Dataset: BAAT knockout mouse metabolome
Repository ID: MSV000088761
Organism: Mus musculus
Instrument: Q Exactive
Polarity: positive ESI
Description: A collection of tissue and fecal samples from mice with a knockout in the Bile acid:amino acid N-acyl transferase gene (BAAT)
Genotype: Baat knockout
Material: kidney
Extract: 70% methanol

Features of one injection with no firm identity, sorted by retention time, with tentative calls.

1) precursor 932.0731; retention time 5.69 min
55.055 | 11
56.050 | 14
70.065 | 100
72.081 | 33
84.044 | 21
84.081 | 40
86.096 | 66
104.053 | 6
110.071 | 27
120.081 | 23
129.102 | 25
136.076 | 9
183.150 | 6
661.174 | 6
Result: Fragments with one fitting formula: 86.096 C5H12N+, 84.081 C5H10N+, 70.065 C4H8N+. Often a marker: 86.096 (leucine or isoleucine immonium), 84.081 (lysine or pipecolate immonium), 70.065 (proline immonium); isomers are possible.

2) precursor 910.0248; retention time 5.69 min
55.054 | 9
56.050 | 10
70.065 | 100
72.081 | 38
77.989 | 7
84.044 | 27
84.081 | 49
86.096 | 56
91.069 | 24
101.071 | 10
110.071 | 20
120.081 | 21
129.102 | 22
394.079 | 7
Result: Fragments with one fitting formula: 86.096 C5H12N+, 84.081 C5H10N+, 70.065 C4H8N+. Often a marker: 86.096 (leucine or isoleucine immonium), 84.081 (lysine or pipecolate immonium), 70.065 (proline immonium); isomers are possible.

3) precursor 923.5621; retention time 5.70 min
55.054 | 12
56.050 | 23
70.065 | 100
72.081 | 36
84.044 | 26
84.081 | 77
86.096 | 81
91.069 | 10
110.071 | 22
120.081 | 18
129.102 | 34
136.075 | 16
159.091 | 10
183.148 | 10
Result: Fragments with one fitting formula: 86.096 C5H12N+, 84.081 C5H10N+, 70.065 C4H8N+. Often a marker: 86.096 (leucine or isoleucine immonium), 84.081 (lysine or pipecolate immonium), 70.065 (proline immonium); isomers are possible.

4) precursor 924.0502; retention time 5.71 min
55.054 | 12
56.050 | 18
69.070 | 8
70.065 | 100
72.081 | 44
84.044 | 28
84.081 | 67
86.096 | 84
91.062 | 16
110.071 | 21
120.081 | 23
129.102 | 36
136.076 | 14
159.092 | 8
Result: Fragments with one fitting formula: 86.096 C5H12N+, 84.081 C5H10N+, 70.065 C4H8N+. Often a marker: 86.096 (leucine or isoleucine immonium), 84.081 (lysine or pipecolate immonium), 70.065 (proline immonium); isomers are possible.

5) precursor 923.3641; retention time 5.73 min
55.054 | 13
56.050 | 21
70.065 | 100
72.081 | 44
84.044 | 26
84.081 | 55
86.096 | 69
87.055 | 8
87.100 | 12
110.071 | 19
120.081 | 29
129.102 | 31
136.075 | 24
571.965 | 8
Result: Fragments with one fitting formula: 86.096 C5H12N+, 84.081 C5H10N+, 70.065 C4H8N+. Often a marker: 86.096 (leucine or isoleucine immonium), 84.081 (lysine or pipecolate immonium), 70.065 (proline immonium); isomers are possible.

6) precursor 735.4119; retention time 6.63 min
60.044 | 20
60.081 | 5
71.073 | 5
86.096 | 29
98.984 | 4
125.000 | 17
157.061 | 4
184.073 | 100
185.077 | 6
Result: Fragments with one fitting formula: 86.096 C5H12N+, 60.044 C2H6NO+.

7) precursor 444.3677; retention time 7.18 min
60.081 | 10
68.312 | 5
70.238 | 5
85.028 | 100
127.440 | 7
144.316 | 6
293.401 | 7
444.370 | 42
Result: Main product ions: 85.028 C4H5O2+, 60.081 C3H10N+. Probably CAR 18:0;O, C25H49NO5, as [M+H]+.

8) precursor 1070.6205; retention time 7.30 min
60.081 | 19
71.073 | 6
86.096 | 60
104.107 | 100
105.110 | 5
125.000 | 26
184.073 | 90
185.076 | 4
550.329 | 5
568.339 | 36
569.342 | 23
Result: Fragments with one fitting formula: 104.107 C5H14NO+, 86.096 C5H12N+, 60.081 C3H10N+. Often a marker: 104.107 (choline); isomers are possible.

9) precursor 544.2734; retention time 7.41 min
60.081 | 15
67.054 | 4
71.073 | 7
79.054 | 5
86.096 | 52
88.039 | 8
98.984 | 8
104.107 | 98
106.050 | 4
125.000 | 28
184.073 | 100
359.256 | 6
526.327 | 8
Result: Fragments with one fitting formula: 104.107 C5H14NO+, 86.096 C5H12N+, 60.081 C3H10N+. Often a marker: 104.107 (choline); isomers are possible.

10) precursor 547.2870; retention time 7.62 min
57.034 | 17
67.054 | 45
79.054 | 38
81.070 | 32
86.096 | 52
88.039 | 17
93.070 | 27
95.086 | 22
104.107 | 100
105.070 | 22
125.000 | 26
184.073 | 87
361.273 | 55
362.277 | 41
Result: Tentatively the lipid LPS 20:4 (C26H44NO9P, [M+H]+). The selected precursor is its M+1 isotope peak.

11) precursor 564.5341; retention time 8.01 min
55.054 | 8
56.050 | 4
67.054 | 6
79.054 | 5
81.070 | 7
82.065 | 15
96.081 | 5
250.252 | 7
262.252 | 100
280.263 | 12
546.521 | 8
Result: Fragment formulas: 262.252 C18H32N+, 82.065 C5H8N+. Tentatively the lipid Cer 36:2;O2 (C36H69NO3, [M+H]+).

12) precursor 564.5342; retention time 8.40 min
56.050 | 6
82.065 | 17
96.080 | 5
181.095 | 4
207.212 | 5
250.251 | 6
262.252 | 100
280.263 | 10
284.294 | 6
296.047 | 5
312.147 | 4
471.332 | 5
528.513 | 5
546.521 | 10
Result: Assigned ions: 280.263 C18H34NO+, 262.252 C18H32N+, 82.065 C5H8N+. Tentatively the lipid Cer 36:2;O2 (C36H69NO3, [M+H]+).

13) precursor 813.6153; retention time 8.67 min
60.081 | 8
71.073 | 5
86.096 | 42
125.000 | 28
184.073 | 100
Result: Tentatively the lipid PC 38:3 (C46H86NO8P, [M+H]+). The selected precursor is its M+1 isotope peak.

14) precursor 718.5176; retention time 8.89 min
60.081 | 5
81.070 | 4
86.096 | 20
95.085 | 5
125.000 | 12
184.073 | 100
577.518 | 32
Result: Fragments with one fitting formula: 86.096 C5H12N+, 60.081 C3H10N+. Formula candidates: C42H73NO6P+ (score 0.22, explains 100%).

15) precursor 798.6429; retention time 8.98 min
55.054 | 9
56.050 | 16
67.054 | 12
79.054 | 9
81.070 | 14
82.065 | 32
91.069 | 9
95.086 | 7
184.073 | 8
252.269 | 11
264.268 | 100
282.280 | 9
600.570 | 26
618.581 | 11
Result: Precursor loses C6H12O6 to 618.581. Fragments: 600.570 C40H74NO2+, 264.268 C18H34N+, 82.065 C5H8N+. Tentatively the lipid HexCer 40:2;O3 (C46H87NO9, [M+H]+).
